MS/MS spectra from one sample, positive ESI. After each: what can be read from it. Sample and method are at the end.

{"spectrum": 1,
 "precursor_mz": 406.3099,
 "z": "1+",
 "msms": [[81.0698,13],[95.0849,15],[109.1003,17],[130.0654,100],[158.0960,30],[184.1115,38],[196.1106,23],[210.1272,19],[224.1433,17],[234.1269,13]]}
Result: Fragments: 224.1433 C16H18N+, 210.1272 C15H16N+, 184.1115 C13H14N+, 158.0960 C11H12N+, 130.0654 C9H8N+, 109.1003 C8H13+. Ion formula probably C28H40NO+. Class: Prenol lipids. Estimated probability 0.82. tR 13.7 min.

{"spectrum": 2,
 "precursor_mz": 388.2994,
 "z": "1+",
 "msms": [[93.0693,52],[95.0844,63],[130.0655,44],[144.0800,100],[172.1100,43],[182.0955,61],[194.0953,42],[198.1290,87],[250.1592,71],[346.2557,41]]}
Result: Ion formula C28H38N+; adduct and structure open. A better scan would help confirm this. Estimated probability 0.92. tR 13.7 min.

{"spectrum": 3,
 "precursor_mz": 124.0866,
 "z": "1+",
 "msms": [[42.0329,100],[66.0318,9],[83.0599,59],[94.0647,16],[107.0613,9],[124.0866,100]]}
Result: Ion formula C6H10N3+; adduct and structure open. A better scan would help confirm this. Estimated probability 0.96. tR 13.7 min.

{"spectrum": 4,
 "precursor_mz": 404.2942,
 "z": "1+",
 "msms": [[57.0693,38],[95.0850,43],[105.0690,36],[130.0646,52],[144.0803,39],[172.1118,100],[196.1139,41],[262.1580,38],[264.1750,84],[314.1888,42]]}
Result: Assigned ions: 264.1750 C19H22N+, 172.1118 C12H14N+. Ion formula probably C28H38NO+. Estimated probability 0.57. tR 13.7 min.

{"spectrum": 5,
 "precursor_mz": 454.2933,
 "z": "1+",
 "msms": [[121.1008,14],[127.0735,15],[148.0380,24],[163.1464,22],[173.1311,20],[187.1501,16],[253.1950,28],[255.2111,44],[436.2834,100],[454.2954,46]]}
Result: Ion formula probably C28H40NO4+. A better scan would help confirm this. Estimated probability 0.81. tR 13.7 min.

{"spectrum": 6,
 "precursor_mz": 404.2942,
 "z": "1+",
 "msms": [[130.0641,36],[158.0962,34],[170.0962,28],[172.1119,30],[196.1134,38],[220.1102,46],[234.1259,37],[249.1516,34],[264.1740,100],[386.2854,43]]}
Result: Fragments: 264.1740 C19H22N+, 172.1119 C12H14N+, 170.0962 C12H12N+, 158.0962 C11H12N+, 130.0641 C9H8N+. Ion formula probably C28H38NO+. tR 13.8 min.

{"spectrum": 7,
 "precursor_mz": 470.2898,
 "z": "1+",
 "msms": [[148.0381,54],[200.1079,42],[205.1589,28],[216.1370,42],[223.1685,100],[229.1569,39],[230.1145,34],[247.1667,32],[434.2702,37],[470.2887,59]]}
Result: Ion formula probably C28H40NO5+. Estimated probability 0.57. tR 13.8 min.

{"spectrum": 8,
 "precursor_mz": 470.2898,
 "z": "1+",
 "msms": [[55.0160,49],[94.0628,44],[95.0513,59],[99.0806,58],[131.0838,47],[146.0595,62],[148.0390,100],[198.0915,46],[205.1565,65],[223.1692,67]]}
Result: Ion formula C28H40NO5+; adduct and structure open. tR 13.8 min.

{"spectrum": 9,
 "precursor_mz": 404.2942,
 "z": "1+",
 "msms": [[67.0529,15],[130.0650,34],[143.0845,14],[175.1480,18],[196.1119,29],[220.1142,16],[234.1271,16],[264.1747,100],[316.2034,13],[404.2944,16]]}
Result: Ion formula probably C28H38NO+. Estimated probability 0.59. tR 13.8 min.

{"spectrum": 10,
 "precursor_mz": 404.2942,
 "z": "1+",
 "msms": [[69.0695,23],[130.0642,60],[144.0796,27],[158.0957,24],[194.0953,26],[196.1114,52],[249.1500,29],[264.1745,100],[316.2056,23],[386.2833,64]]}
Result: Fragments: 386.2833 C28H36N+, 264.1745 C19H22N+, 196.1114 C14H14N+, 130.0642 C9H8N+. C28H38NO+; most likely C28H37NO as [M+H]+. No structure assigned. Estimated probability 0.84. tR 13.8 min.
Chance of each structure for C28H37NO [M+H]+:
C=C(C)C1=C(c2c[nH]c3ccccc23)C2C(C)CCC3(C)C(C)CCC(O)C23CC1: 13%
CC1CCC2(C)C(C)CCC(O)C23CCC2=C(c4c[nH]c5cccc(c45)C2(C)C)C13: 3%
none of these: 84%

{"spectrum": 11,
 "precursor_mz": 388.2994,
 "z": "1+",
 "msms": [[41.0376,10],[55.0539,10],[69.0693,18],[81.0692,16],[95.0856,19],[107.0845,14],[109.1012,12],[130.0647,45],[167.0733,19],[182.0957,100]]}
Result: Ion formula probably C28H38N+. A better scan would help confirm this. Estimated probability 0.90. tR 13.8 min.

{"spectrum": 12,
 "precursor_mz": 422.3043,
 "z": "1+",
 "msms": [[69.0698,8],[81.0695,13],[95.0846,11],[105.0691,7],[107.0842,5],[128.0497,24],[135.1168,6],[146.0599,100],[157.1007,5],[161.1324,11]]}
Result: Peaks explained: 146.0599 C9H8NO+, 128.0497 C9H6N+, 95.0846 C7H11+, 81.0695 C6H9+. Ion formula probably C28H40NO2+. Estimated probability 0.82. tR 13.8 min.

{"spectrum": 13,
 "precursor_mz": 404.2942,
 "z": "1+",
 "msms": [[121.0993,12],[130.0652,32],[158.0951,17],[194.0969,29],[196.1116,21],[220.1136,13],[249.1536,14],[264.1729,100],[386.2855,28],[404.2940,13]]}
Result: C28H38NO+; most likely C28H37NO as [M+H]+. No structure assigned. tR 13.8 min.

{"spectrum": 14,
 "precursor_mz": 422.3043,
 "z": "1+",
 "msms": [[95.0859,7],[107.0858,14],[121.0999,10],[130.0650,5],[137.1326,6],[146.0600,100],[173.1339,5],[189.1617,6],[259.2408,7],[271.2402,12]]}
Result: C28H40NO2+; most likely C28H39NO2 as [M+H]+. No structure assigned. Estimated probability 0.71. tR 13.8 min.

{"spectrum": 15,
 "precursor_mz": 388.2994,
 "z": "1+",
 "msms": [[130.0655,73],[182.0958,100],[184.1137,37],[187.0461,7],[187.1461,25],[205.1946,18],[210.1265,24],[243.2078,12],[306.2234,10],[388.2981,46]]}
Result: Peaks explained: 210.1265 C15H16N+, 205.1946 C15H25+, 182.0958 C13H12N+, 130.0655 C9H8N+. Ion formula probably C28H38N+. Estimated probability 0.79. tR 13.9 min.
Chance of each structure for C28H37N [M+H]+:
CC12CCCCC1CCC1C2CCC2(C)C(c3ccc4ccncc4c3)CCC12: 11%
CC1CCC2(C)C(CCC3C4CC=C(n5ccc6ccccc65)C4(C)CCC32)C1: 4%
none of these: 85%

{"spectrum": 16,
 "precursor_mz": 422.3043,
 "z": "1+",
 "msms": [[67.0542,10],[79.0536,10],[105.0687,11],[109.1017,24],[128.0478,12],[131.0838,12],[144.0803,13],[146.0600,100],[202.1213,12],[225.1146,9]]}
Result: Ion formula probably C28H40NO2+. Estimated probability 0.83. tR 13.9 min.

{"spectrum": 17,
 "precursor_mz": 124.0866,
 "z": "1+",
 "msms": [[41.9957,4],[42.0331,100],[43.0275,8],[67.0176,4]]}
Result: C6H10N3+; most likely C6H9N3 as [M+H]+. No structure assigned. Estimated probability 0.71. tR 13.9 min.
Chance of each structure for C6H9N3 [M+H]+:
3,3'-Iminobispropanenitrile, N#CCCNCCC#N: 30%
benzene-1,2,4-triamine, Nc1ccc(N)c(N)c1: 5%
2-amino-4,6-dimethylpyrimidine, Cc1cc(C)nc(N)n1: 4%
none of these: 61%

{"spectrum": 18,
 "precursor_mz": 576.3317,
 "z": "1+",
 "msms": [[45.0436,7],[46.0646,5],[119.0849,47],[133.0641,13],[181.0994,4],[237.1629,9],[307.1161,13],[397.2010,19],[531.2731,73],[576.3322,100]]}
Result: Formula candidates: C35H46NO6+ (score 0.65, explains 70%). Under C35H46NO6+: fragment formulas: 531.2731 C33H39O6+, 397.2010 C24H29O5+, 307.1161 C16H19O6+, 237.1629 C18H21+, 133.0641 C9H9O+, 119.0849 C9H11+. Losses from the precursor: C2H7N to 531.2731. tR 13.9 min.

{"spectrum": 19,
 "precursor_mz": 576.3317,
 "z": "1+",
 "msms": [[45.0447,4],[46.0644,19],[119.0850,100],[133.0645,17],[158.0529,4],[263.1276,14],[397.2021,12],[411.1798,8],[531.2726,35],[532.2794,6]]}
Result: Losses from the precursor: C2H7N to 531.2726. Small ions: 119.0850 C9H11+, 46.0644 C2H8N+. tR 13.9 min.

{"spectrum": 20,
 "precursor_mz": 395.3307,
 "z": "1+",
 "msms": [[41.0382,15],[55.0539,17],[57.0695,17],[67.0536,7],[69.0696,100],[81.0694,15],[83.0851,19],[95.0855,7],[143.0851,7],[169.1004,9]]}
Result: Fragments: 83.0851 C6H11+, 69.0696 C5H9+. C28H43O+; most likely C28H42O as [M+H]+. No structure assigned. Estimated probability 0.80. tR 14.0 min.
Chance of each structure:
CC(C)C(C)C=CC(C)C1CC=C2C3=C(CCC21C)C1(C)CCC(O)CC1=CC3 as [M+H]+: 30%
Cc1c2c(cc3c1CCC1(C)C3CCC1C(C)C=CC(C)C(C)C)CC(O)CC2 as [M+H]+: 8%
Cerevisterol, CC(C)C(C)C=CC(C)C1CCC2C3=CC(O)C4(O)CC(O)CCC4(C)C3CCC21C as [M+H-2H2O]+: 5%
none of these: 57%

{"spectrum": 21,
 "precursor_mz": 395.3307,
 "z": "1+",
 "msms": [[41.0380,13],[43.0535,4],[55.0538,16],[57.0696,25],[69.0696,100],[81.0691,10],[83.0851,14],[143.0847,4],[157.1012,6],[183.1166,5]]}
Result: C28H43O+; most likely C28H42O as [M+H]+. No structure assigned. Estimated probability 0.80. tR 14.0 min.
Chance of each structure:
CC(C)C(C)C=CC(C)C1CC=C2C3=C(CCC21C)C1(C)CCC(O)CC1=CC3 as [M+H]+: 30%
Cc1c2c(cc3c1CCC1(C)C3CCC1C(C)C=CC(C)C(C)C)CC(O)CC2 as [M+H]+: 8%
Cerevisterol, CC(C)C(C)C=CC(C)C1CCC2C3=CC(O)C4(O)CC(O)CCC4(C)C3CCC21C as [M+H-2H2O]+: 5%
none of these: 57%

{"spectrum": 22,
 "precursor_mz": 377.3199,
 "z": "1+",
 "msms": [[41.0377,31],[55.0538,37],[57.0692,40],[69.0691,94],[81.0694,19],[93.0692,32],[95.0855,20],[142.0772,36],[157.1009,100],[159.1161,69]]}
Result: Ion formula probably C28H41+. A better scan would help confirm this. Estimated probability 0.77. tR 14.0 min.

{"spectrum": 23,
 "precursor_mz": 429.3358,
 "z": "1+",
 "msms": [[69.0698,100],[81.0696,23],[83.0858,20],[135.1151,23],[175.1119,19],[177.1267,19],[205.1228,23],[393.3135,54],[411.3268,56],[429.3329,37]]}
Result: C28H45O3+; most likely C28H44O3 as [M+H]+. No structure assigned. Estimated probability 0.85. tR 14.0 min.
Chance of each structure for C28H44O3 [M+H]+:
Ergosterol peroxide, CC(C)C(C)C=CC(C)C1CCC2C1(C)CCC1C23C=CC2(CC(O)CCC12C)OO3: 30%
3beta,5alpha-dihydroxyergosta-7,22-dien-6-one, CC(C)C(C)C=CC(C)C1CCC2C3=CC(=O)C4(O)CC(O)CCC4(C)C3CCC21C: 6%
none of these: 64%

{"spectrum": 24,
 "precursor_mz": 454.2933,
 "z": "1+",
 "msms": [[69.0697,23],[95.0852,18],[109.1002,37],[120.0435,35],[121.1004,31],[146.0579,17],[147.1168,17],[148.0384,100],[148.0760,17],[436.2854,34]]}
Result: Ion formula probably C28H40NO4+. A better scan would help confirm this. Estimated probability 0.78. tR 14.0 min.

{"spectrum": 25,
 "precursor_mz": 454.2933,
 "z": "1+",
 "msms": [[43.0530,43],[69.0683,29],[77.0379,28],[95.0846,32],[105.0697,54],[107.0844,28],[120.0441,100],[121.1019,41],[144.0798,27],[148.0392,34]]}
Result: Ion formula probably C28H40NO4+. A better scan would help confirm this. Estimated probability 0.82. tR 14.0 min.

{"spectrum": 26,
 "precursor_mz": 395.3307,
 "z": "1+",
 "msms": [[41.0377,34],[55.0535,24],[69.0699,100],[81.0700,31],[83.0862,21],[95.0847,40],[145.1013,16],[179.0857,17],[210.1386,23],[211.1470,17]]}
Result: Main product ions: 95.0847 C7H11+, 81.0700 C6H9+, 69.0699 C5H9+, 41.0377 C3H5+. C28H43O+; most likely C28H42O as [M+H]+. No structure assigned. Estimated probability 0.78. tR 14.1 min.
Chance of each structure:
CC(C)C(C)C=CC(C)C1CC=C2C3=C(CCC21C)C1(C)CCC(O)CC1=CC3 as [M+H]+: 30%
Cc1c2c(cc3c1CCC1(C)C3CCC1C(C)C=CC(C)C(C)C)CC(O)CC2 as [M+H]+: 8%
Cerevisterol, CC(C)C(C)C=CC(C)C1CCC2C3=CC(O)C4(O)CC(O)CCC4(C)C3CCC21C as [M+H-2H2O]+: 5%
none of these: 57%

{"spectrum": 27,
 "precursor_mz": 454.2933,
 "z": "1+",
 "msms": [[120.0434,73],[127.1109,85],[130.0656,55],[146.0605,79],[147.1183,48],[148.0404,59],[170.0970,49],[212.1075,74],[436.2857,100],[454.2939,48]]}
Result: Ion formula probably C28H40NO4+. A better scan would help confirm this. Estimated probability 0.80. tR 14.1 min.

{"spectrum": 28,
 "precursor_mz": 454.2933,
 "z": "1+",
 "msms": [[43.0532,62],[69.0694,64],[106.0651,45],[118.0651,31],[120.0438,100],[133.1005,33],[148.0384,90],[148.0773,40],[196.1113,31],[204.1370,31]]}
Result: Ion formula probably C28H40NO4+. A better scan would help confirm this. Estimated probability 0.81. tR 14.1 min.

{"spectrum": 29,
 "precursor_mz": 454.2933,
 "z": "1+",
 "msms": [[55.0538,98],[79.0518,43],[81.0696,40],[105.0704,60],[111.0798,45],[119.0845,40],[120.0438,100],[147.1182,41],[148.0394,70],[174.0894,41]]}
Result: Ion formula probably C28H40NO4+. A better scan would help confirm this. Estimated probability 0.81. tR 14.1 min.

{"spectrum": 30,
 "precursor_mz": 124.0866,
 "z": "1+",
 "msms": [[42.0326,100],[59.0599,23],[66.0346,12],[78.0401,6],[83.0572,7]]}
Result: Ion formula C6H10N3+; adduct and structure open. A better scan would help confirm this. tR 14.1 min.

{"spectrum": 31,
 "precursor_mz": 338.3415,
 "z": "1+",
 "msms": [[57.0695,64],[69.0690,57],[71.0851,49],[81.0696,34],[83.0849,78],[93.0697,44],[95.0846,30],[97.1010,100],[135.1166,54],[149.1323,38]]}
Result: C22H44NO+; most likely C22H43NO as [M+H]+. No structure assigned. Class: Fatty Acyls. Estimated probability 0.92. tR 14.1 min.

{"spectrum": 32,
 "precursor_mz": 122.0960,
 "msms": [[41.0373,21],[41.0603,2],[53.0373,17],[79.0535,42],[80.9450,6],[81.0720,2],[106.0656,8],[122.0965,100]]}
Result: C8H12N+; most likely C8H11N as [M+H]+. No structure assigned. A better scan would help confirm this. Estimated probability 0.85. tR 14.1 min.
Chance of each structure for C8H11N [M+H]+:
2,4,6-Trimethylpyridine, Cc1cc(C)nc(C)c1: 39%
2,3,6-trimethylpyridine, Cc1ccc(C)c(C)n1: 5%
none of these: 56%

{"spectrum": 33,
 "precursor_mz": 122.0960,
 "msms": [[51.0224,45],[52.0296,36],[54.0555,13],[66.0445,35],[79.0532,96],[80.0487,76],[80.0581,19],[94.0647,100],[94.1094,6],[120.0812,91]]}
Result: Main product ions: 94.0647 C6H8N+, 80.0487 C5H6N+, 79.0532 C6H7+, 51.0224 C4H3+. C8H12N+; most likely C8H11N as [M+H]+. No structure assigned. Estimated probability 0.87. tR 14.1 min.

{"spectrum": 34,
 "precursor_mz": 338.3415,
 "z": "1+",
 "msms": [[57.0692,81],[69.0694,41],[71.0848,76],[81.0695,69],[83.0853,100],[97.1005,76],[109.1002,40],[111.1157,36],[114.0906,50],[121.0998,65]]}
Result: Main product ions: 97.1005 C7H13+, 83.0853 C6H11+, 71.0848 C5H11+, 57.0692 C4H9+. A weak lead: FA 22:1 amide, C22H43NO, [M+H]+. Estimated probability 0.57. tR 14.1 min.

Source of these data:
Organism: Aspergillus section Flavi
Mass spectrometer: Agilent Quadrupole Time-of-Flight LC/MS
Medium: Czapek yeast agar (CYA)
Material: agar culture plugs
Extract: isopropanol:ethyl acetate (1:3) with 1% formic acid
Time: 7 days
Project: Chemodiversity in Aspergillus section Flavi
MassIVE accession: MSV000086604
